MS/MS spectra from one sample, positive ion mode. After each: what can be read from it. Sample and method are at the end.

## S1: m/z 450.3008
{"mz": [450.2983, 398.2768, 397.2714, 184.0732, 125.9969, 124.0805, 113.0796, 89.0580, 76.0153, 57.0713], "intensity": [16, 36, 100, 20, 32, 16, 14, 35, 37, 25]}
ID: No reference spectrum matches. No confident formula. tR 8.7 min.

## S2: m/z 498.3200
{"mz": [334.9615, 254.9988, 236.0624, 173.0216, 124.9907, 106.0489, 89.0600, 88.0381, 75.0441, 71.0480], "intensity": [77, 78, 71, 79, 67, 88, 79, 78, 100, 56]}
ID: Best ion formula, uncertain: C23H49NO8P+. tR 14.9 min.

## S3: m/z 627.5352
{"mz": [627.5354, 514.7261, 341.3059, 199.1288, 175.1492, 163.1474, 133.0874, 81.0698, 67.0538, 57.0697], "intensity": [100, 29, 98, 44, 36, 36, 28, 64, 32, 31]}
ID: Best ion formula, uncertain: C41H71O4+. tR 14.9 min.

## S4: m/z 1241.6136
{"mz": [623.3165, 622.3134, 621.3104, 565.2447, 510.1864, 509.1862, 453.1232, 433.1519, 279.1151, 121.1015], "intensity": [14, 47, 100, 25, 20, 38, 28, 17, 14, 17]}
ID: The ion at 621.3104 would be the monomer if this is a proton-bound dimer. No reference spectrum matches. No confident formula. Fragments with one fitting formula: 121.1015 C9H13+. tR 9.0 min.

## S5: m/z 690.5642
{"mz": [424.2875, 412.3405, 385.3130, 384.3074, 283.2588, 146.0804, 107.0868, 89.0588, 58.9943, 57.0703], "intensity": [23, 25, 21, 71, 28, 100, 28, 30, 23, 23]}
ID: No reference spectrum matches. No confident formula. Fragments with one fitting formula: 146.0804 C6H12NO3+, 89.0588 C4H9O2+, 57.0703 C4H9+. tR 9.9 min.

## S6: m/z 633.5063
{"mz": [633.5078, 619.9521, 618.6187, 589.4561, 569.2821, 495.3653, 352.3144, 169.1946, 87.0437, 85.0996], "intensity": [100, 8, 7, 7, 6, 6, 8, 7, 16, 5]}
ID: Best ion formula, uncertain: C34H69N2O8+. A better scan would help confirm this. tR 11.1 min.
Possible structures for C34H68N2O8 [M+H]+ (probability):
rhizochalin, CC(N)C(O)CCCCCCCC(=O)CCCCCCCCCCCCCCC(OC1OC(CO)C(O)C(O)C1O)C(C)N: 30%
other: 70%
Peak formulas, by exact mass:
m/z 87.0437 C4H7O2+
m/z 169.1946 C12H25+
m/z 495.3653 C24H51N2O8+
m/z 633.5078 precursor

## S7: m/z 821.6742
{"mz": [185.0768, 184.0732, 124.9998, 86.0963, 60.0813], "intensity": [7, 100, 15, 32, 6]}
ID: Best ion formula, uncertain: C45H94N2O8P+. tR 9.2 min.
Peak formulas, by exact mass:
m/z 60.0813 C3H10N+
m/z 86.0963 C5H12N+
m/z 124.9998 C2H6O4P+
m/z 184.0732 C5H15NO4P+

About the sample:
Sample origin: Tunicata
MS platform: 6545 Q-TOF LC/MS
Preparation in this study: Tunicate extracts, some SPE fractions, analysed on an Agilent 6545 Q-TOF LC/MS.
Method: Agilent 6545 Q-TOF LC/MS
Material: tunicate
Project: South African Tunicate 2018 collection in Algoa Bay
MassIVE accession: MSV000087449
